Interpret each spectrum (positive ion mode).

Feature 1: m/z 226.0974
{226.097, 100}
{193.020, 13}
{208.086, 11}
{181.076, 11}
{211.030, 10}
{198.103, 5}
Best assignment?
C13H12N3O+; most likely C13H11N3O as [M+H]+. No structure assigned. Eluted at 3.6 min.
Structure candidates for C13H11N3O [M+H]+, most likely first: Nc1ccc2cc3ccc(N)c(O)c3nc2c1 (in silico), p=0.10 | Nc1ccc2c(N)c3c(O)cccc3nc2c1 (in silico), p=0.03 | not listed, p=0.87

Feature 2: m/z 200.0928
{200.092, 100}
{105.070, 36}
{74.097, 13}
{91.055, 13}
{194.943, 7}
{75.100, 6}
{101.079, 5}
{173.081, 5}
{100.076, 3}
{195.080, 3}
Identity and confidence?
Mass differences fit HCN to 173.081. Fragments with one fitting formula: 173.081 C8H13O4+, 100.076 C5H10NO+. Eluted at 3.7 min.

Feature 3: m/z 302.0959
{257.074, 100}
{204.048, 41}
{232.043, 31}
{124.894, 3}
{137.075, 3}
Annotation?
Ranked ion formulas (unconfirmed): C15H16N3O2S+ (score 0.78, explains 93%). If right, neutral C15H15N3O2S, [M+H]+. Mass differences fit CH3NO to 257.074. Eluted at 3.7 min.

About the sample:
Species: Escherichia coli
Acquired on: Q Exactive HF
Preparation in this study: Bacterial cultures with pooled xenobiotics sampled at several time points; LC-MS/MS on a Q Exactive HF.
This injection: time: time point 9; method: Q Exactive HF
Project: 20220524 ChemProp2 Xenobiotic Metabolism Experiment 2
